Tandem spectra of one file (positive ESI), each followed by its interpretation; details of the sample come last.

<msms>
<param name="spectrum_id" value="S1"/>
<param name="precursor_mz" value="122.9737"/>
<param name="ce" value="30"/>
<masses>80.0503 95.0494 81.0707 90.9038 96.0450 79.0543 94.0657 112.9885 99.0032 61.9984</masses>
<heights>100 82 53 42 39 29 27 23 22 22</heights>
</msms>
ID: Unknown. RT 1386 s.

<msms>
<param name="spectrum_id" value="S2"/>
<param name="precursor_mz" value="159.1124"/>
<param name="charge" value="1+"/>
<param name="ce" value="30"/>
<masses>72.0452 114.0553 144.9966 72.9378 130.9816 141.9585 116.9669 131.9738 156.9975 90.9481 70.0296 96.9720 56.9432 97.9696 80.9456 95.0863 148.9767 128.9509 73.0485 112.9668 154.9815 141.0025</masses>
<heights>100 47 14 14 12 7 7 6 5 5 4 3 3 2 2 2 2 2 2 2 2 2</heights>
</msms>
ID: Losses from the precursor: C2H7N to 114.0553. Tentatively N,N-dimethylmorpholine-4-carboxamide, CN(C)C(=O)N1CCOCC1 or a related isomer (C7H14N2O2, [M+H]+). Confidence 0.51. RT 1388 s.
Possible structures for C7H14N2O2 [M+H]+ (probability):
N,N-dimethylmorpholine-4-carboxamide, CN(C)C(=O)N1CCOCC1: 0.48
none of these: 0.52

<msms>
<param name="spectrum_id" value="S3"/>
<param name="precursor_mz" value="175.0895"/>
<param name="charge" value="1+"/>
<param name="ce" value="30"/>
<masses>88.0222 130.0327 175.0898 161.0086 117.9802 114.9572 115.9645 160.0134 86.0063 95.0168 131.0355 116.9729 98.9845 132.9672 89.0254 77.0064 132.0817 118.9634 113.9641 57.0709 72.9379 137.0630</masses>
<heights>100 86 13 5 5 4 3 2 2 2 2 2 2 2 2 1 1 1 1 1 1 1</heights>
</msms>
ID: Losses from the precursor: C2H7N to 130.0327. Fragments: 130.0327 C5H8NOS+, 88.0222 C3H6NS+. Ion C7H15N2OS+, likely [M+H]+ of C7H14N2OS; structure open. Confidence 0.89. RT 1388 s.
Possible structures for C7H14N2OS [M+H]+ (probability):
N,N-dimethylmorpholine-4-carbothioamide, CN(C)C(=S)N1CCOCC1: 0.36
none of these: 0.64

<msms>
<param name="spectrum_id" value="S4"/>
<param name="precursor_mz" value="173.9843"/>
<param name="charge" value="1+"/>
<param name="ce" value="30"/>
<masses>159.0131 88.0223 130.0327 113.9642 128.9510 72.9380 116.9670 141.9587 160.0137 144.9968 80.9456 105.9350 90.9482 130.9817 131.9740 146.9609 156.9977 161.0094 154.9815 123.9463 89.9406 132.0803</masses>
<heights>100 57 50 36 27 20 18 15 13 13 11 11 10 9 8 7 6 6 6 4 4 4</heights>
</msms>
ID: Reads as inorganic or metal-containing ion. Confidence 0.80. RT 1386 s.

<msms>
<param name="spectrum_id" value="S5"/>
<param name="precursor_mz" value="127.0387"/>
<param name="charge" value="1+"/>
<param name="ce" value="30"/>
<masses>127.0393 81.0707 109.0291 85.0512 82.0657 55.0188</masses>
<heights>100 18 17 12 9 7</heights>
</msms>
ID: Losses from the precursor: H2O to 109.0291. The ion is C6H7O3+. This scan alone may not settle the call. RT 1387 s.

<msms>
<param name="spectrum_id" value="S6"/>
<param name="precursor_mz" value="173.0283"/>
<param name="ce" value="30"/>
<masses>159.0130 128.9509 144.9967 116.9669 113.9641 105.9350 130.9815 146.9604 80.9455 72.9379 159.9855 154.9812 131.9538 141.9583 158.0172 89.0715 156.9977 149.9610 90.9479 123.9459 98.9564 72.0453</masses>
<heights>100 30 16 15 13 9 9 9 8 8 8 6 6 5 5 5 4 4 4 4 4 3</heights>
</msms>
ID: Reads as inorganic or metal-containing ion. Confidence 0.80. RT 1387 s.

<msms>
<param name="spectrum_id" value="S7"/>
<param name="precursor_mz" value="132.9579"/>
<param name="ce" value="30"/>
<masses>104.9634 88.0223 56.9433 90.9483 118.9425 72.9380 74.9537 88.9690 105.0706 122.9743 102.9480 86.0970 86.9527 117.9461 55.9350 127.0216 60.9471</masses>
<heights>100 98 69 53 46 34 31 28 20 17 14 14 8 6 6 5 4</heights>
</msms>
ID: Reads as inorganic or metal-containing ion. Confidence 0.80. RT 1386 s.

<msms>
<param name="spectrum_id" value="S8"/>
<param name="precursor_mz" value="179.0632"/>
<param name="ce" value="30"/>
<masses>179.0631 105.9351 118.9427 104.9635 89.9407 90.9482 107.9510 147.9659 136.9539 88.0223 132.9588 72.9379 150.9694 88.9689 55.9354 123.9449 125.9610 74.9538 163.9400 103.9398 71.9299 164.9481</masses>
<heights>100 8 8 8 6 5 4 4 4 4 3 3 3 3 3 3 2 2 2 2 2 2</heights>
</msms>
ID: Reads as inorganic or metal-containing ion. Confidence 0.80. RT 1386 s.

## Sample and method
Organism or sample type: Homo sapiens
MS platform: Agilent 6545 QTOF
Run details: genotype: KDM2B knockdown (shKDM2B); strain: MDA-MB-231; extract: 80% methanol; material: breast cancer cells; chromatography: Reversed phase; Agilent InfityLab Poroshell 120 SB-C18 (100 x 2.1mm, 2.7um)
Project: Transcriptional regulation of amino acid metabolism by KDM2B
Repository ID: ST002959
